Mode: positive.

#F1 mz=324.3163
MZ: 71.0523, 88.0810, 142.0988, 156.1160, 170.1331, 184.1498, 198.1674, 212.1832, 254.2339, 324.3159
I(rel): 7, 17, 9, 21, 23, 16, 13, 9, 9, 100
No confident formula. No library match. tR 308 s.

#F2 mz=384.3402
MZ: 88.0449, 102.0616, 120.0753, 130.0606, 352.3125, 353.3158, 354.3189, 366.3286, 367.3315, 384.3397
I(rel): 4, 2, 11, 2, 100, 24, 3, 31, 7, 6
Neutral losses: H2O to 366.3286, CH4O to 352.3125. No confident formula. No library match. tR 302 s.

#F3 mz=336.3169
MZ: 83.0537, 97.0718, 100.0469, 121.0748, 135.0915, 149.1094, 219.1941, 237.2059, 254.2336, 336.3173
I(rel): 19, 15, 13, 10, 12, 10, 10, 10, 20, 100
By mass alone: 135.0915 C8H11N2+. No confident formula. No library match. tR 320 s.

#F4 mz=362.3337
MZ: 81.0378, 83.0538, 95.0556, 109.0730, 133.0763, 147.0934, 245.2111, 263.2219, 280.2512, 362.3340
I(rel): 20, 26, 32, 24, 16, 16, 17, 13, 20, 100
By mass alone: 133.0763 C8H9N2+. No confident formula. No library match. tR 313 s.

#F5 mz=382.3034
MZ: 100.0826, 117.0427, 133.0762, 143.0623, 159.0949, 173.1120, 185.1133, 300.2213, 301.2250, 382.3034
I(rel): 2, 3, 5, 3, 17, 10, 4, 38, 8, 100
By mass alone: 133.0762 C8H9N2+. No confident formula. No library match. tR 280 s.

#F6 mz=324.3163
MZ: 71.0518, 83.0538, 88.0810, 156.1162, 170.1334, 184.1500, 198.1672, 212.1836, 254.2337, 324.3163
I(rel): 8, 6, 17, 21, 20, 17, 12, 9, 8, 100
No confident formula. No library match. tR 304 s.

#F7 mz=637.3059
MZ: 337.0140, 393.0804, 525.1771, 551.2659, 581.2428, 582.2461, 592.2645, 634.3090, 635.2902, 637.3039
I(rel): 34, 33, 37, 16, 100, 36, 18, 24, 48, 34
Neutral losses: C4H8 to 581.2428. Formula candidates: C33H49O10S+, score 0.11. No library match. tR 294 s.

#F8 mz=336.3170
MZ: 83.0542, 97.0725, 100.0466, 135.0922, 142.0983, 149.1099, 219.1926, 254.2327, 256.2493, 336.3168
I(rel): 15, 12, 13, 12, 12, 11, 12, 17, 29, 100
By mass alone: 135.0922 C8H11N2+. No confident formula. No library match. tR 322 s.

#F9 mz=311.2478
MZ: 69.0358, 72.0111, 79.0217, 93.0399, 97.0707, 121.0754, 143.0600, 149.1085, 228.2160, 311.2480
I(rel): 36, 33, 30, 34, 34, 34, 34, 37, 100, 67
By mass alone: 143.0600 C9H7N2+, 121.0754 C7H9N2+. No confident formula. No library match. tR 370 s.

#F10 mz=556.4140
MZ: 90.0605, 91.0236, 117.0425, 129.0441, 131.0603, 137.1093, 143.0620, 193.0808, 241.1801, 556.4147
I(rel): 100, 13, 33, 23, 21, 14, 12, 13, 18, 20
By mass alone: 131.0603 C8H7N2+, 129.0441 C8H5N2+. No confident formula. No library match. tR 373 s.

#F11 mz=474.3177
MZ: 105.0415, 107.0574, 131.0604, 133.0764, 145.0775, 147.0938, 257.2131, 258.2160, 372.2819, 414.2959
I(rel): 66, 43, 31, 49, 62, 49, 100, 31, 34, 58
Neutral losses: C2H4O2 to 414.2959. By mass alone: 133.0764 C8H9N2+, 131.0604 C8H7N2+. No confident formula. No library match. tR 286 s.

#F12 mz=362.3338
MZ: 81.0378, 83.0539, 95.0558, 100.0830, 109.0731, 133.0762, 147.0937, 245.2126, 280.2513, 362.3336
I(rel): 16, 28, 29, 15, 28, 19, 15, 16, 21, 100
By mass alone: 133.0762 C8H9N2+. No confident formula. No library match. tR 315 s.

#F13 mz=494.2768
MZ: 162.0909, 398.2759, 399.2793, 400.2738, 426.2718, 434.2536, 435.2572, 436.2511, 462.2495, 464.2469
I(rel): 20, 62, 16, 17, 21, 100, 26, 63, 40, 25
Neutral losses: CH4O to 462.2495, C2H4O2 to 434.2536. No confident formula. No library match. tR 317 s.

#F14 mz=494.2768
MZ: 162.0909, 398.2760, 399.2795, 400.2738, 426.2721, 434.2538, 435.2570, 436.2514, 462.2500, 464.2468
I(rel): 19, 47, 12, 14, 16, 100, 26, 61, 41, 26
Neutral losses: CH4O to 462.2500, C2H4O2 to 434.2538. No confident formula. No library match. tR 315 s.

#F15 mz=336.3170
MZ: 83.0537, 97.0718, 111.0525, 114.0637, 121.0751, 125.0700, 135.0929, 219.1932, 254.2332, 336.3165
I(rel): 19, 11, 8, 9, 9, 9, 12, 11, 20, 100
No confident formula. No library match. tR 317 s.

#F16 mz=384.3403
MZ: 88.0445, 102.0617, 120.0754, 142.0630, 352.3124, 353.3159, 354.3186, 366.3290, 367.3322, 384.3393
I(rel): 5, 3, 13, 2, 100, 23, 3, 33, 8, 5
Neutral losses: H2O to 366.3290, CH4O to 352.3124. No confident formula. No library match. tR 298 s.

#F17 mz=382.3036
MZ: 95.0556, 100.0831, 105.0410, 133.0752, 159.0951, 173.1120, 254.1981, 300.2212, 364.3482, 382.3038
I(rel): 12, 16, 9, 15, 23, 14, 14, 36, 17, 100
No confident formula. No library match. tR 286 s.

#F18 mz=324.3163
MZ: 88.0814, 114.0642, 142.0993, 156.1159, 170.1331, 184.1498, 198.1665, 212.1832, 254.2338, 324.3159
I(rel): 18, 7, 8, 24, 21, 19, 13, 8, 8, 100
No confident formula. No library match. tR 306 s.

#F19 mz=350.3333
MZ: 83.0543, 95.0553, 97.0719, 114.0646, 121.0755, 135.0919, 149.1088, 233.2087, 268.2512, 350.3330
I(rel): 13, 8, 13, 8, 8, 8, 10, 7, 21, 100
By mass alone: 135.0919 C8H11N2+, 121.0755 C7H9N2+. No confident formula. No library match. tR 336 s.

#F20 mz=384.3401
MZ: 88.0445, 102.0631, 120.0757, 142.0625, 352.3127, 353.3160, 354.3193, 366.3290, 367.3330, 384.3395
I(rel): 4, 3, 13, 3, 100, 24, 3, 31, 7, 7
Neutral losses: H2O to 366.3290, CH4O to 352.3127. No confident formula. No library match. tR 300 s.

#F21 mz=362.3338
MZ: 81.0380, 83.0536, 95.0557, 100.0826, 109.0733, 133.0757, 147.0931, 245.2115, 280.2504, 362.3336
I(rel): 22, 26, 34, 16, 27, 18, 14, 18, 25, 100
By mass alone: 133.0757 C8H9N2+. No confident formula. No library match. tR 318 s.

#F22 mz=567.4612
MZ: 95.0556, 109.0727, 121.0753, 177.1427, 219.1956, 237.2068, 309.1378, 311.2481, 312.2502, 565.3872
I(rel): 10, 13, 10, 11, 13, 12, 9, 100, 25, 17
No confident formula. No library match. tR 375 s.

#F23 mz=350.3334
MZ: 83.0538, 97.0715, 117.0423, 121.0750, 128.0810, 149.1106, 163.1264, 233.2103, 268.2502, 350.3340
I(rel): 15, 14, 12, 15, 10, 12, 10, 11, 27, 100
No confident formula. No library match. tR 338 s.

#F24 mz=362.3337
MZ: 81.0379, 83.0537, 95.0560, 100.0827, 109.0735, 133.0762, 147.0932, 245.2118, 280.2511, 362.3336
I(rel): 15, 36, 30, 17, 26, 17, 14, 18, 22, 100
By mass alone: 133.0762 C8H9N2+. No confident formula. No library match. tR 312 s.

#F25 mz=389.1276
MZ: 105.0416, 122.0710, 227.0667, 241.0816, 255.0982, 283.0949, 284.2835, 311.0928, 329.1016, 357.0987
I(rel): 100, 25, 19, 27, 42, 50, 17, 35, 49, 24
By mass alone: 122.0710 C6H8N3+. No confident formula. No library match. tR 368 s.

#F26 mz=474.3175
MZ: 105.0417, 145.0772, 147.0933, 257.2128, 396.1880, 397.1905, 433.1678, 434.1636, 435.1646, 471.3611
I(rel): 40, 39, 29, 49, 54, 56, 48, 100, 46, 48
No confident formula. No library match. tR 289 s.

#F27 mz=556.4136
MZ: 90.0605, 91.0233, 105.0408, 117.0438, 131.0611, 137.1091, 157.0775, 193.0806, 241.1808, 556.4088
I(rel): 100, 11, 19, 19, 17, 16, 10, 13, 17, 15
No confident formula. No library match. tR 371 s.

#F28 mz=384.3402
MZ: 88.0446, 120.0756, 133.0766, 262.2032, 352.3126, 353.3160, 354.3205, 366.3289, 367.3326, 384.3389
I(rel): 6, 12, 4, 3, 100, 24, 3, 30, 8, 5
Neutral losses: H2O to 366.3289, CH4O to 352.3126. No confident formula. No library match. tR 303 s.

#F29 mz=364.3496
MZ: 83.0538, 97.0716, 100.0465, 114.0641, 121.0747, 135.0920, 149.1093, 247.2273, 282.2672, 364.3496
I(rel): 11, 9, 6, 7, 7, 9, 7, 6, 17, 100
By mass alone: 135.0920 C8H11N2+. No confident formula. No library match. tR 349 s.

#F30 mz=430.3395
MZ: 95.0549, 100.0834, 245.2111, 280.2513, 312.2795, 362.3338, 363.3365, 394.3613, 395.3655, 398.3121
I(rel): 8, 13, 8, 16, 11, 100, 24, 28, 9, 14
Neutral losses: CH4O to 398.3121, HCl to 394.3613. No confident formula. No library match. tR 326 s.

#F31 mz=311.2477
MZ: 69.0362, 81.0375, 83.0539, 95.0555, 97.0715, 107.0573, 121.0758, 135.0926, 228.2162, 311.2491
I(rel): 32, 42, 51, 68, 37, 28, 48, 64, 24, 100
By mass alone: 121.0758 C7H9N2+. No confident formula. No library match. tR 373 s.

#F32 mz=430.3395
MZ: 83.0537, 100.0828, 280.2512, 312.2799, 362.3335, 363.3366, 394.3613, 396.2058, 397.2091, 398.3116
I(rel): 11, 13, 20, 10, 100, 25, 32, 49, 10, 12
Neutral losses: CH4O to 398.3116, HCl to 394.3613. No confident formula. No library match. tR 324 s.

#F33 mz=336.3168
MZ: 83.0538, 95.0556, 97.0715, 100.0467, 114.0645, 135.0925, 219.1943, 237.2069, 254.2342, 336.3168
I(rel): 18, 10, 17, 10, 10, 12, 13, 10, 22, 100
No confident formula. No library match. tR 318 s.

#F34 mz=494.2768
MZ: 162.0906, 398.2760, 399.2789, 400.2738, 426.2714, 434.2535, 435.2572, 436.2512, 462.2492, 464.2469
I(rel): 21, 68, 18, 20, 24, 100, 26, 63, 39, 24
Neutral losses: CH4O to 462.2492, C2H4O2 to 434.2535. No confident formula. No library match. tR 321 s.

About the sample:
Source: Moorena bouillonii
Instrument: impact HD
This injection: setting: Guam; extract: dichloromethane-methanol (2:1); latitude and longitude as deposited: 13.65 N, 144.85 E; shrimp association: shrimp; material: cyanobacterial biomass
Study: Moorena bouillonii extracts
Keywords: Cyanobacterium, Moorena bouillonii
MassIVE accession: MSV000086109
